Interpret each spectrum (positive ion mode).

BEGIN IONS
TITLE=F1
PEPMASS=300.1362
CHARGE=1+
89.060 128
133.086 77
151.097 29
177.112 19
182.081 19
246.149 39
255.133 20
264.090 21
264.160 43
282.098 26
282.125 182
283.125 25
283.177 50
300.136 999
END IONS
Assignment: Neutral losses: H2O to 282.125. Fragments with one fitting formula: 133.086 C6H13O3+, 89.060 C4H9O2+. Commonly read as 133.086 (polyethylene glycol unit), 89.060 (polyethylene glycol unit), though other structures fit. Formula candidates: C14H23NO4P+ 0.77; C15H23ClNO3+ 0.20. Top candidate: [M+H]+ of C14H22NO4P. RT 1.4 min.

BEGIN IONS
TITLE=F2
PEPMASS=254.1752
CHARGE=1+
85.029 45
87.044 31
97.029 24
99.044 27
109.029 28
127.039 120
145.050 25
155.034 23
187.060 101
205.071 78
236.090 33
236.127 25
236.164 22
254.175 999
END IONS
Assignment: Neutral losses: H2O to 236.164. Fragments with one fitting formula: 127.039 C6H7O3+, 109.029 C6H5O2+, 99.044 C5H7O2+, 97.029 C5H5O2+, 87.044 C4H7O2+, 85.029 C4H5O2+. RT 1.5 min.

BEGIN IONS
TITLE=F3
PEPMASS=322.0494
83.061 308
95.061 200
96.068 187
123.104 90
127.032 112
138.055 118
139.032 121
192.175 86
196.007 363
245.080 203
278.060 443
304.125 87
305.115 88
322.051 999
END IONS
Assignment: Neutral losses: CO2 to 278.060. Formula candidates: C13H12N3O5S+ 0.84. Top candidate: [M+H]+ of C13H11N3O5S. Assuming C13H12N3O5S+: assigned ions: 278.060 C12H12N3O3S+, 196.007 C8H6NO3S+, 139.032 C6H7N2S+, 138.055 C7H8NO2+, 127.032 C5H7N2S+, 95.061 C5H7N2+, 83.061 C4H7N2+. RT 1.5 min.

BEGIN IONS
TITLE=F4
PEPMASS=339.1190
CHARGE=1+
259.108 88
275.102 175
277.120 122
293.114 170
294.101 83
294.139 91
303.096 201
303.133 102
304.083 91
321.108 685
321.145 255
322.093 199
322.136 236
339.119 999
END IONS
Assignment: Likely formula C15H18N2O7 ([M+H]+, ion C15H19N2O7+). RT 1.7 min.

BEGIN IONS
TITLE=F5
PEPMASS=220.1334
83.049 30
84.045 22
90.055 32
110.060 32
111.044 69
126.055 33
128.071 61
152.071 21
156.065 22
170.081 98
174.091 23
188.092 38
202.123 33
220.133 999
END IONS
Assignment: Ion formula C13H18NO2+; adduct and structure open. Possibly formed in the source. RT 1.7 min.
Fragment ions: m/z 83.049 C5H7O+ | m/z 84.045 C4H6NO+ | m/z 90.055 C3H8NO2+ | m/z 110.060 C6H8NO+ | m/z 111.044 C6H7O2+ | m/z 126.055 C6H8NO2+ (loss of C7H10) | m/z 128.071 C6H10NO2+ (loss of C7H8) | m/z 152.071 C8H10NO2+ (loss of C5H8) | m/z 174.091 C11H12NO+ (loss of C2H6O) | m/z 202.123 C13H16NO+ (loss of H2O) | m/z 220.133 C13H18NO2+ (precursor)

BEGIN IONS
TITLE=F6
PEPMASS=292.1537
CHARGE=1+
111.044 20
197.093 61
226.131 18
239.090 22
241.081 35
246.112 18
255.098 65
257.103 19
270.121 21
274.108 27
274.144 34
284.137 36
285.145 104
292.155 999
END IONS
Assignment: Ion formula C16H22NO4+; adduct and structure open. This scan alone may not settle the call. RT 1.8 min.

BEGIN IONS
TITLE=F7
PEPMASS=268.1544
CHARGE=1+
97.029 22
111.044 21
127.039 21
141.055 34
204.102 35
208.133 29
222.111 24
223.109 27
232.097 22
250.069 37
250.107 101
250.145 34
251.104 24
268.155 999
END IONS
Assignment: Likely formula C14H21NO4 ([M+H]+, ion C14H22NO4+). RT 1.8 min.
Fragment ions: m/z 97.029 C5H5O2+ | m/z 111.044 C6H7O2+ | m/z 127.039 C6H7O3+ | m/z 141.055 C7H9O3+ | m/z 204.102 C12H14NO2+ (loss of C2H8O2) | m/z 208.133 C12H18NO2+ (loss of C2H4O2) | m/z 268.155 C14H22NO4+ (precursor)

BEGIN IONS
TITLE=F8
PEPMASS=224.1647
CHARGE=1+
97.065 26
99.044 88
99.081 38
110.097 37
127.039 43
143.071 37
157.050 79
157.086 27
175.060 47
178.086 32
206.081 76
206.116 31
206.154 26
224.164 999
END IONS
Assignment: Tentative composition C13H22NO2+. Another ion of the same compound would help confirm this. RT 1.9 min.

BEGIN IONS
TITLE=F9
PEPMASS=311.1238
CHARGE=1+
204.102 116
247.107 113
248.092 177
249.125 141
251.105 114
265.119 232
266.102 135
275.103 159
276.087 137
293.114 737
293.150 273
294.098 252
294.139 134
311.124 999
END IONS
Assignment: Likely formula C14H18N2O6 ([M+H]+, ion C14H19N2O6+). RT 2.0 min.
Fragment ions: m/z 204.102 C12H14NO2+ | m/z 247.107 C13H15N2O3+ (loss of CH2O2 + H2O) | m/z 248.092 C13H14NO4+ (loss of CH5NO2) | m/z 265.119 C13H17N2O4+ (loss of CH2O2) | m/z 266.102 C13H16NO5+ (loss of CH3NO) | m/z 275.103 C14H15N2O4+ (loss of 2 H2O) | m/z 276.087 C14H14NO5+ (loss of H2O + NH3) | m/z 293.114 C14H17N2O5+ (loss of H2O) | m/z 294.098 C14H16NO6+ (loss of NH3) | m/z 311.124 C14H19N2O6+ (precursor)

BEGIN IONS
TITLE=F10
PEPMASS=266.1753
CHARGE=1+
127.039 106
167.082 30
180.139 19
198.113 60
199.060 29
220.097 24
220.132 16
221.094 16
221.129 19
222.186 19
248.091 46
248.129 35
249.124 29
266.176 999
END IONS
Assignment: Tentative composition C15H24NO3+. RT 2.1 min.

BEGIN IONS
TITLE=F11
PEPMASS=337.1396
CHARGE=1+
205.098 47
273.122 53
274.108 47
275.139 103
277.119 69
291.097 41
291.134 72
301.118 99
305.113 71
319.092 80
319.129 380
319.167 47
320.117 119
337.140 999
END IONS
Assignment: Likely formula C16H20N2O6 ([M+H]+, ion C16H21N2O6+). RT 2.1 min.
Fragment ions: m/z 205.098 C11H13N2O2+ | m/z 274.108 C15H16NO4+ (loss of CH5NO2) | m/z 275.139 C15H19N2O3+ (loss of CH2O3) | m/z 277.119 C14H17N2O4+ (loss of C2H4O2) | m/z 291.097 C14H15N2O5+ (loss of C2H6O) | m/z 291.134 C15H19N2O4+ (loss of CH2O2) | m/z 301.118 C16H17N2O4+ (loss of 2 H2O) | m/z 305.113 C15H17N2O5+ (loss of CH4O) | m/z 319.129 C16H19N2O5+ (loss of H2O) | m/z 337.140 C16H21N2O6+ (precursor)

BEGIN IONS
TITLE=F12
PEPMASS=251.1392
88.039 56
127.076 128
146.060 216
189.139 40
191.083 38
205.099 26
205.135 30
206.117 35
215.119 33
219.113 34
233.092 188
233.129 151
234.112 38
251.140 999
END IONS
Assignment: Likely formula C13H18N2O3 ([M+H]+, ion C13H19N2O3+). RT 2.1 min.
Fragment ions: m/z 88.039 C3H6NO2+ | m/z 127.076 C7H11O2+ | m/z 146.060 C9H8NO+ | m/z 189.139 C12H17N2+ (loss of CH2O3) | m/z 206.117 C12H16NO2+ (loss of CH3NO) | m/z 219.113 C12H15N2O2+ (loss of CH4O) | m/z 233.129 C13H17N2O2+ (loss of H2O) | m/z 234.112 C13H16NO3+ (loss of NH3) | m/z 251.140 C13H19N2O3+ (precursor)

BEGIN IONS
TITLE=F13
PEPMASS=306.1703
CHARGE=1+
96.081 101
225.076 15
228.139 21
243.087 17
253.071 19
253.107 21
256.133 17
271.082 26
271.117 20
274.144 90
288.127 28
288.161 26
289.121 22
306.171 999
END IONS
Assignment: Tentatively COC1CC=C2CCN3CCCC4(O)COC(=O)C=C4C23C1 or a related isomer (C17H23NO4, [M+H]+). RT 2.2 min.
Fragment ions: m/z 96.081 C6H10N+ | m/z 228.139 C15H18NO+ (loss of C2H6O3) | m/z 256.133 C16H18NO2+ (loss of CH6O2) | m/z 274.144 C16H20NO3+ (loss of CH4O) | m/z 288.161 C17H22NO3+ (loss of H2O) | m/z 306.171 C17H24NO4+ (precursor)
Candidates for C17H23NO4 [M+H]+, with the chance of each: 19% COC1CC=C2CCN3CCCC4(O)COC(=O)C=C4C23C1 | 81% other

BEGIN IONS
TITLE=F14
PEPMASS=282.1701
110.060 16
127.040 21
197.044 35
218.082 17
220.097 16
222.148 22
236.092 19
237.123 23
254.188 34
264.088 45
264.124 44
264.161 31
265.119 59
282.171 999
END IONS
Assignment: Likely formula C15H23NO4 ([M+H]+, ion C15H24NO4+). RT 2.3 min.

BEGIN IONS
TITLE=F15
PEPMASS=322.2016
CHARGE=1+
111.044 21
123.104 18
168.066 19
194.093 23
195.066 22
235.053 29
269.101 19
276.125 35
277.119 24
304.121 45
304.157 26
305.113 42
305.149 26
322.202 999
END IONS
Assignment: Tentative composition C18H28NO4+. RT 2.5 min.

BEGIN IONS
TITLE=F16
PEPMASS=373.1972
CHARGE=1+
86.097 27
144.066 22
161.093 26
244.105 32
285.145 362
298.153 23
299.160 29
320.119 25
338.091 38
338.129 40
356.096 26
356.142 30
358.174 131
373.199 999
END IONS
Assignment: Likely formula C17H28N2O7 ([M+H]+, ion C17H29N2O7+). Class: Carboxylic acids and derivatives. RT 2.6 min.
Fragment ions: m/z 86.097 C5H12N+ | m/z 144.066 C6H10NO3+ | m/z 161.093 C6H13N2O3+ | m/z 285.145 C13H21N2O5+ (loss of C4H8O2) | m/z 299.160 C14H23N2O5+ (loss of C3H6O2) | m/z 358.174 C16H26N2O7+• | m/z 373.199 C17H29N2O7+ (precursor)

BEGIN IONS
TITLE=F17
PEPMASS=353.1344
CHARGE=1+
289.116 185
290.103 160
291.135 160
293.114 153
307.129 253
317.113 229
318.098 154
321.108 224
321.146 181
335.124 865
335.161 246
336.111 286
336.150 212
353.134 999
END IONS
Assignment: Tentative composition C16H21N2O7+. RT 2.6 min.
Fragment ions: m/z 289.116 C12H19NO7+• | m/z 290.103 C15H16NO5+ (loss of CH5NO2) | m/z 291.135 C15H19N2O4+ (loss of CH2O3) | m/z 293.114 C14H17N2O5+ (loss of C2H4O2) | m/z 307.129 C15H19N2O5+ (loss of CH2O2) | m/z 317.113 C16H17N2O5+ (loss of 2 H2O) | m/z 318.098 C16H16NO6+ (loss of H2O + NH3) | m/z 321.108 C15H17N2O6+ (loss of CH4O) | m/z 335.124 C16H19N2O6+ (loss of H2O) | m/z 353.134 C16H21N2O7+ (precursor)

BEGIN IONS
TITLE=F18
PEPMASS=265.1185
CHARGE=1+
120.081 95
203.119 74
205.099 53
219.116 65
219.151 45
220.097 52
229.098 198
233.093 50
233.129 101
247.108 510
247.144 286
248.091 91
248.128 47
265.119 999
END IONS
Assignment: Tentative composition C13H17N2O4+. This scan alone may not settle the call. RT 2.7 min.
Fragment ions: m/z 120.081 C8H10N+ | m/z 203.119 C12H15N2O+ (loss of CH2O3) | m/z 220.097 C12H14NO3+ (loss of CH3NO) | m/z 229.098 C13H13N2O2+ (loss of 2 H2O) | m/z 233.093 C12H13N2O3+ (loss of CH4O) | m/z 247.108 C13H15N2O3+ (loss of H2O) | m/z 248.091 C13H14NO4+ (loss of NH3) | m/z 265.119 C13H17N2O4+ (precursor)

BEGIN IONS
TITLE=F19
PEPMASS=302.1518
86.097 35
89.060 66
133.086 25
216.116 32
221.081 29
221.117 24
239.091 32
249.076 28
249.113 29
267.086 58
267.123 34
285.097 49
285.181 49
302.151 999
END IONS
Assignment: Fragments with one fitting formula: 133.086 C6H13O3+, 89.060 C4H9O2+, 86.097 C5H12N+. Commonly read as 133.086 (polyethylene glycol unit), 89.060 (polyethylene glycol unit), 86.097 (leucine or isoleucine immonium), though other structures fit. RT 2.7 min.

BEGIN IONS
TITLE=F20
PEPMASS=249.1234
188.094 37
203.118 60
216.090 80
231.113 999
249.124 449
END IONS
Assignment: Likely formula C13H16N2O3 ([M+H]+, ion C13H17N2O3+). RT 2.8 min.
Fragment ions: m/z 203.118 C12H15N2O+ (loss of CH2O2) | m/z 231.113 C13H15N2O2+ (loss of H2O) | m/z 249.124 C13H17N2O3+ (precursor)
Candidates for C13H16N2O3 [M+H]+, with the chance of each: 7% CC1=C(N2CC2)C(=O)C(CCO)=C(N2CC2)C1=O | 7% Cc1c(CO)c2c(n1C)C(=O)C=C(N(C)C)C2=O | 86% other

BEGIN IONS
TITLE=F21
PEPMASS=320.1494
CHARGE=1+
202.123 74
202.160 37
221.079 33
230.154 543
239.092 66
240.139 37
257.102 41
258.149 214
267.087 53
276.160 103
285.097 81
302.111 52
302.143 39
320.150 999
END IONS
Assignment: Likely formula C17H21NO5 ([M+H]+, ion C17H22NO5+). RT 2.8 min.
Fragment ions: m/z 202.123 C13H16NO+ | m/z 202.160 C14H20N+ | m/z 230.154 C15H20NO+ (loss of C2H2O4) | m/z 239.092 C12H15O5+ (loss of C5H7N) | m/z 240.139 C16H18NO+ (loss of CH4O4) | m/z 258.149 C16H20NO2+ (loss of CH2O3) | m/z 276.160 C16H22NO3+ (loss of CO2) | m/z 320.150 C17H22NO5+ (precursor)

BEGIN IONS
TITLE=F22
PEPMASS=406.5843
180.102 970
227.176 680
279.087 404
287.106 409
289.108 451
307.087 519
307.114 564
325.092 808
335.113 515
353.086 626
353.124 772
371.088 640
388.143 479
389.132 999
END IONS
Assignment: Unknown. RT 2.9 min.

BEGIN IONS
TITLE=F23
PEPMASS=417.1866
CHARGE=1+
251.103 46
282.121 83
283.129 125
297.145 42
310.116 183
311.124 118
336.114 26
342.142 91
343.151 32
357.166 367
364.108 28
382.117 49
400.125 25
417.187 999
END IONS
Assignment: Tentative composition C18H29N2O9+. Another ion of the same compound would help confirm this. RT 2.9 min.
Fragment ions: m/z 251.103 C12H15N2O4+ | m/z 282.121 C13H18N2O5+• | m/z 283.129 C13H19N2O5+ | m/z 297.145 C14H21N2O5+ | m/z 310.116 C14H18N2O6+• | m/z 311.124 C14H19N2O6+ | m/z 342.142 C15H22N2O7+• | m/z 343.151 C15H23N2O7+ (loss of C3H6O2) | m/z 357.166 C16H25N2O7+ (loss of C2H4O2) | m/z 417.187 C18H29N2O9+ (precursor)

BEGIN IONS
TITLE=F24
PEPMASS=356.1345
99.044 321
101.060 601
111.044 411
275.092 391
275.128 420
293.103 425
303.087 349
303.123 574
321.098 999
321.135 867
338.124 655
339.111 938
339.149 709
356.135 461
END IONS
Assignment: Tentative composition C16H22NO8+. RT 3.0 min.
Fragment ions: m/z 99.044 C5H7O2+ | m/z 101.060 C5H9O2+ | m/z 111.044 C6H7O2+ | m/z 275.092 C15H15O5+ (loss of CH7NO3) | m/z 303.087 C16H15O6+ (loss of 2 H2O + NH3) | m/z 338.124 C16H20NO7+ (loss of H2O) | m/z 356.135 C16H22NO8+ (precursor)

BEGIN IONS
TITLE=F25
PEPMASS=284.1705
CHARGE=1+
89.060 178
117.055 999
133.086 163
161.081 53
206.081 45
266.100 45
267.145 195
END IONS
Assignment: [M+NH4]+ of C11H22O7; best candidate, uncertain: COC(=O)COCCOCCOCCOCCO. Class: Carboxylic acids and derivatives. RT 3.2 min.
Fragment ions: m/z 89.060 C4H9O2+ | m/z 117.055 C5H9O3+ | m/z 133.086 C6H13O3+ | m/z 267.145 C11H23O7+ (loss of NH3)
Candidates for C11H22O7 [M+NH4]+, with the chance of each: 69% COC(=O)COCCOCCOCCOCCO | 31% other

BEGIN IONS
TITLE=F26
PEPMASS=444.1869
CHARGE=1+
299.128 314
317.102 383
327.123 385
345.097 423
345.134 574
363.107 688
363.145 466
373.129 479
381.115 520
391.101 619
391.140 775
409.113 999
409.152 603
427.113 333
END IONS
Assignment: Likely formula C20H26O10 ([M+NH4]+, ion C20H30NO10+). RT 3.3 min.
Fragment ions: m/z 299.128 C18H19O4+ | m/z 317.102 C17H17O6+ | m/z 327.123 C19H19O5+ | m/z 345.097 C18H17O7+ (loss of C2H13NO3) | m/z 345.134 C19H21O6+ (loss of CH9NO4) | m/z 363.107 C18H19O8+ (loss of C2H11NO2) | m/z 363.145 C19H23O7+ (loss of CH7NO3) | m/z 373.129 C20H21O7+ (loss of H9NO3) | m/z 391.140 C20H23O8+ (loss of 2 H2O + NH3)

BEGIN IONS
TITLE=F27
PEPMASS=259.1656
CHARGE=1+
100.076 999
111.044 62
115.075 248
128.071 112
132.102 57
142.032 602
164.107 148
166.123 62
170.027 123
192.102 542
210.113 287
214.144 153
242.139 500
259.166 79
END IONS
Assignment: Likely formula C12H22N2O4 ([M+H]+, ion C12H23N2O4+). RT 3.4 min.
Fragment ions: m/z 100.076 C5H10NO+ | m/z 111.044 C6H7O2+ | m/z 115.075 C6H11O2+ | m/z 128.071 C6H10NO2+ | m/z 132.102 C6H14NO2+ | m/z 164.107 C10H14NO+ (loss of C2H9NO3) | m/z 166.123 C10H16NO+ (loss of C2H7NO3) | m/z 192.102 C11H14NO2+ (loss of CH9NO2) | m/z 210.113 C11H16NO3+ (loss of CH7NO) | m/z 214.144 C11H20NO3+ (loss of CH3NO) | m/z 242.139 C12H20NO4+ (loss of NH3) | m/z 259.166 C12H23N2O4+ (precursor)

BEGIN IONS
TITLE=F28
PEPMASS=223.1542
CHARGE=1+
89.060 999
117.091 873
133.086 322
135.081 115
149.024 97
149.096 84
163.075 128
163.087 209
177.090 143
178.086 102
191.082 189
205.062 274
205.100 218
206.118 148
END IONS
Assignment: Likely formula C10H22O5 ([M+H]+, ion C10H23O5+). This spectrum alone may not be enough to confirm it. RT 3.5 min.
Fragment ions: m/z 89.060 C4H9O2+ | m/z 117.091 C6H13O2+ | m/z 133.086 C6H13O3+ (loss of C4H10O2) | m/z 135.081 C9H11O+ (loss of CH12O4)
Candidates for C10H22O5 [M+H]+, with the chance of each: 41% 3,6,9,12-Tetraoxatetradecan-1-ol, CCOCCOCCOCCOCCO | 59% other

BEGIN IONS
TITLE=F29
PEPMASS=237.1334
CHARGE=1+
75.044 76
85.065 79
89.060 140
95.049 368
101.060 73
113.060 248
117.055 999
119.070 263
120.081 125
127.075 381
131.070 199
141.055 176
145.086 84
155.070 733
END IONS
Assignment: Formula candidates: C10H21O6+ 0.86. Top candidate: [M+H]+ of C10H20O6. Assuming C10H21O6+: main product ions: 155.070 C8H11O3+, 145.086 C7H13O3+, 141.055 C7H9O3+, 131.070 C6H11O3+, 127.075 C7H11O2+, 119.070 C5H11O3+, 117.055 C5H9O3+, 113.060 C6H9O2+, 101.060 C5H9O2+, 95.049 C6H7O+, 89.060 C4H9O2+, 85.065 C5H9O+, 75.044 C3H7O2+. RT 3.5 min.

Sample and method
Source given for the study: Ocean Environmental Samples
Instrument: Q Exactive
Study design: Environmental ocean samples from the California Current Ecosystem P2107 cruise were analysed by untargeted LC-MS as part of a colimitation study. Runs include field samples, blanks, pooled QC and domoic acid-related standards.
Run details: method: Q Exactive
Study: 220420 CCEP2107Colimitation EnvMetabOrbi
Keywords: Ocean
